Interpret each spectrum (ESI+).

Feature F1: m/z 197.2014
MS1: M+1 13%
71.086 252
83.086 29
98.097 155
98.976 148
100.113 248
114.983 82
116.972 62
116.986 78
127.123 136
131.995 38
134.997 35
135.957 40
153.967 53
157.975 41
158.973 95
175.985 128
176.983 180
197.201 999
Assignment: Best ion formula, uncertain: C12H25N2+. The call may need more than this one scan. Eluted at 7.4 min. Energy setting: 30.

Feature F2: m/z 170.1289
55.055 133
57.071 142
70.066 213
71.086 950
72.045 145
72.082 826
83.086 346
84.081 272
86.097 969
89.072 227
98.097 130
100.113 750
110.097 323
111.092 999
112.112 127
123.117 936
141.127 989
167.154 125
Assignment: Main product ions: 111.092 C6H11N2+, 86.097 C5H12N+. Best ion formula, uncertain: C8H16N3O+. Confidence 0.59. The spectrum may be mixed. Eluted at 7.4 min. Energy setting: 30.

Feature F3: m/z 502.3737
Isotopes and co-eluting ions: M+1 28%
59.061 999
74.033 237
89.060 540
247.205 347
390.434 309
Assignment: Best ion formula, uncertain: C27H52NO7+. Much of the strong signal is not assigned to this ion. Eluted at 7.5 min. Energy setting: 30.

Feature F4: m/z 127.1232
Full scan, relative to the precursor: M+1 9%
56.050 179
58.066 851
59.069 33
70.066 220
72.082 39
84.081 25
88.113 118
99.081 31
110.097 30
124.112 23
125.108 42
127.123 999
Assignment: Likely formula C7H14N2 ([M+H]+, ion C7H15N2+). Confidence 0.71. Eluted at 7.5 min. Energy setting: 30.

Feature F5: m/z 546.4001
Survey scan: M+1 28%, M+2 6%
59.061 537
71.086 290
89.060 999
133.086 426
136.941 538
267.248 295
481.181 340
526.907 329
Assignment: Best ion formula, uncertain: C29H56NO8+. The call may need more than this one scan. Much of the strong signal is not assigned to this ion. Eluted at 7.5 min. Energy setting: 30.

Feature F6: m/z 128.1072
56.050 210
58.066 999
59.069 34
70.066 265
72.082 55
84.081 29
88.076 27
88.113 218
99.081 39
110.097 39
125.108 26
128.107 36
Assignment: Fragment formulas: 72.082 C4H10N+, 70.066 C4H8N+, 58.066 C3H8N+, 56.050 C3H6N+. Likely formula C7H13NO ([M+H]+, ion C7H14NO+). Confidence 0.86. The spectrum may be mixed. Eluted at 7.5 min. Energy setting: 30.

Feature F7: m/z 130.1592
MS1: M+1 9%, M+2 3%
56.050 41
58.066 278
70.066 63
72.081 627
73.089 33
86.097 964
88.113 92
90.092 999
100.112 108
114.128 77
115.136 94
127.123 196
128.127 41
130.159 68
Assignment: Main product ions: 86.097 C5H12N+, 72.081 C4H10N+. The ion is C8H20N+. Class: Organonitrogen compounds. Confidence 0.95. Eluted at 7.4 min. Energy setting: 30.
Possible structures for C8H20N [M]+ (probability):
  diethyl-methyl-propylazanium, CCC[N+](C)(CC)CC, p=6%
  Tetraethylammonium, CC[N+](CC)(CC)CC, p=4%
  something else, p=90%

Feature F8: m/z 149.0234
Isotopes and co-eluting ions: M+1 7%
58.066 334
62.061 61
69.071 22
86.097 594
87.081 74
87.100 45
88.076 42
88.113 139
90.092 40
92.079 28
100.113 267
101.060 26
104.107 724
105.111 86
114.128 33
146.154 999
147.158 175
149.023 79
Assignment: No confident formula. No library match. Eluted at 7.4 min. Energy setting: 30.

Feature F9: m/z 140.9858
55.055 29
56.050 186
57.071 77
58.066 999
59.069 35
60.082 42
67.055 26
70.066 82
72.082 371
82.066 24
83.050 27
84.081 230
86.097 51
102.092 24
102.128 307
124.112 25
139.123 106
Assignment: No confident formula. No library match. The spectrum may be mixed. Eluted at 7.4 min. Energy setting: 30.

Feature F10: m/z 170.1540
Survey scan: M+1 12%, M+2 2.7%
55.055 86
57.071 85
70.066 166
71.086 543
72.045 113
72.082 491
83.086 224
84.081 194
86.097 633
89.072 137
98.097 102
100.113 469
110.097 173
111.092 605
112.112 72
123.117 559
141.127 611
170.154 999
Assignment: Main product ions: 141.127 C9H17O+, 86.097 C5H12N+. Likely formula C10H19NO ([M+H]+, ion C10H20NO+). Confidence 0.84. Eluted at 7.4 min. Energy setting: 30.

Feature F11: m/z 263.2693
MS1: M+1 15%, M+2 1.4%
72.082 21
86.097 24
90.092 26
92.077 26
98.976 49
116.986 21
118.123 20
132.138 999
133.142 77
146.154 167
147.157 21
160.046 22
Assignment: Likely formula C7H17NO ([2M+H]+, ion C14H35N2O2+). Class: Organonitrogen compounds. Another ion of the same compound would help confirm this. Confidence 0.73. Eluted at 7.4 min. Energy setting: 30.

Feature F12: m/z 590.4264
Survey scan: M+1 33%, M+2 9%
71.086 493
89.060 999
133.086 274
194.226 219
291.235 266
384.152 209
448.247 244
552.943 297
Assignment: [M+NH4]+ of C31H56O9; best candidate, uncertain: CCCCCCCCCc1ccc(OCCOCCOCCOCCOCCOCCOCCOCCO)cc1. Confidence 0.68. Eluted at 7.4 min. Energy setting: 30.
Possible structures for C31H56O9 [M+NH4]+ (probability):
  CCCCCCCCCc1ccc(OCCOCCOCCOCCOCCOCCOCCOCCO)cc1, p=68%
  something else, p=32%

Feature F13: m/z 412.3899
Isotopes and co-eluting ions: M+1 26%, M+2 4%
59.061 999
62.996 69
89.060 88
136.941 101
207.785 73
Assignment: Small ions: 89.060 C4H9O2+, 59.061 C2H7N2+. Candidate ion formulas, none certain: C24H50N3O2+ (60% of fragment height). If right, neutral C24H49N3O2, [M+H]+. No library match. Eluted at 7.3 min. Energy setting: 30.

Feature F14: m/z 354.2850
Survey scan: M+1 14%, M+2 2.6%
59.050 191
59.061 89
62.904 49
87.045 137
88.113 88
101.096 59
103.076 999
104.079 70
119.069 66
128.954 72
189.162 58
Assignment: Likely formula C17H36O6 ([M+NH4]+, ion C17H40NO6+). Class: Organooxygen compounds. This scan alone may not settle the call. Confidence 0.88. Eluted at 7.4 min. Energy setting: 30.
Possible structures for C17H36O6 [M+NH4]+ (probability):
  CCCCOCCOCCOCOCCOCCOCCCC, p=38%
  something else, p=62%

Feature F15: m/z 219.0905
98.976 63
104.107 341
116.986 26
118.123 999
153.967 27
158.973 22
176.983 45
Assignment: Small ions: 118.123 C6H16NO+, 104.107 C5H14NO+. Possible markers: 104.107 (choline). No confident formula. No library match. The spectrum may be mixed. Eluted at 7.4 min. Energy setting: 30.

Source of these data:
Organism or sample type: Homo sapiens
MS platform: Thermo Q Exactive Orbitrap
Run details: strain: mobilized peripheral blood CD34+ cells; material: cultured cells; chromatography: Reversed phase; ACQUITY UPLC HSS T3 (150 x 2.1mm,1.8um); group: mPB-CD34+
Project: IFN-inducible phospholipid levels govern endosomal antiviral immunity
